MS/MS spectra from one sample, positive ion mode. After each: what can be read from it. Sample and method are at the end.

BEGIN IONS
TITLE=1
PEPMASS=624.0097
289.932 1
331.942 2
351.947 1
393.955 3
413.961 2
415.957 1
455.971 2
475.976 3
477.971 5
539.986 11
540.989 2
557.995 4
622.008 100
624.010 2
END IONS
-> Reads as inorganic or metal-containing ion. (p = 0.80). RT 3.9 min.

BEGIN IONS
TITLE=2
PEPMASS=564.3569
110.069 23
120.078 16
129.101 27
133.085 100 C6H13O3+ (piece *CCOCCOCCO)
134.088 10
136.071 11
173.127 18
175.097 13 C8H15O4+
177.113 53 C8H17O4+ (piece *CCOCCOCCOCCO)
183.147 13
221.138 18 C10H21O5+ (piece *CCOCCOCCOCCOCCO)
265.165 13 C12H25O6+ (piece *CCOCCOCCOCCOCCOCCO)
309.198 13
548.331 11
END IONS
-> Likely dodecaethylene glycol, OCCOCCOCCOCCOCCOCCOCCOCCOCCOCCOCCOCCO (C24H50O13, [M+NH4]+). Likely class: Organooxygen compounds. (p = 0.81). RT 3.7 min.
Chance of each structure for C24H50O13 [M+NH4]+: dodecaethylene glycol, OCCOCCOCCOCCOCCOCCOCCOCCOCCOCCOCCOCCO (0.81); not listed (0.19)

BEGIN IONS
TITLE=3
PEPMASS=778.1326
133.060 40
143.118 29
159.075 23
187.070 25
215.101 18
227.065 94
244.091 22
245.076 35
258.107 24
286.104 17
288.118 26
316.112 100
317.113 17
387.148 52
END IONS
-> Formula: undetermined. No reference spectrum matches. RT 3.8 min.

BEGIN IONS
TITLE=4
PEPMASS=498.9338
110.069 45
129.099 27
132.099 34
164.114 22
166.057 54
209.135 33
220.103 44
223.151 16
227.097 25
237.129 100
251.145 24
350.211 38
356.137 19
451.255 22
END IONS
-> Formula: undetermined. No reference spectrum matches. RT 3.8 min.

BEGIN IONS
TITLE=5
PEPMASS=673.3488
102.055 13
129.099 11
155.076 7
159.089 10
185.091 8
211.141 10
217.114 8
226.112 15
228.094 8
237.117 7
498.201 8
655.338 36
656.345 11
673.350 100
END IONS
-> Mass differences fit H2O to 655.338. Fragments with one fitting formula: 102.055 C4H8NO2+. Formula: undetermined. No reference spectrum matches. RT 3.9 min.

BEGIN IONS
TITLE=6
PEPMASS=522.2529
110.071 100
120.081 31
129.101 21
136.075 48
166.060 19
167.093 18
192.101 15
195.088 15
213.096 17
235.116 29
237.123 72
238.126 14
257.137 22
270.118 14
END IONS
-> Fragments with one fitting formula: 120.081 C8H10N+. Possible markers: 120.081 (phenylalanine immonium). Formula: undetermined. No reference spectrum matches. RT 3.9 min.

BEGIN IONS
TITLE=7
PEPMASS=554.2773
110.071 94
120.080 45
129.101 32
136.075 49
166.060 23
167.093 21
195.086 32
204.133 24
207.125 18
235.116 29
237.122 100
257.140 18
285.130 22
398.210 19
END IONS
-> Formula: undetermined. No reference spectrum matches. RT 3.7 min.

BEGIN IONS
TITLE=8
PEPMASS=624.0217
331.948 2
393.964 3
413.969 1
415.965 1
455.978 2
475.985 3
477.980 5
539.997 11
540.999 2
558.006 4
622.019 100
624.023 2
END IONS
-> Reads as inorganic or metal-containing ion. A better scan would help confirm this. (p = 0.78). RT 3.9 min.

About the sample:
Source: Homo sapiens
Mass spectrometer: maXis
Preparation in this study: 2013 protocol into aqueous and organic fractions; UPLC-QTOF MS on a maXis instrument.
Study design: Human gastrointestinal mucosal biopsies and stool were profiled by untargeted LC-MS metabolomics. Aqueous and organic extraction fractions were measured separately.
Method: aqueous extract, maXis
Material: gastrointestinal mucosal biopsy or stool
Study: Human dataset
Tags: Human, Gastrointestinal tract
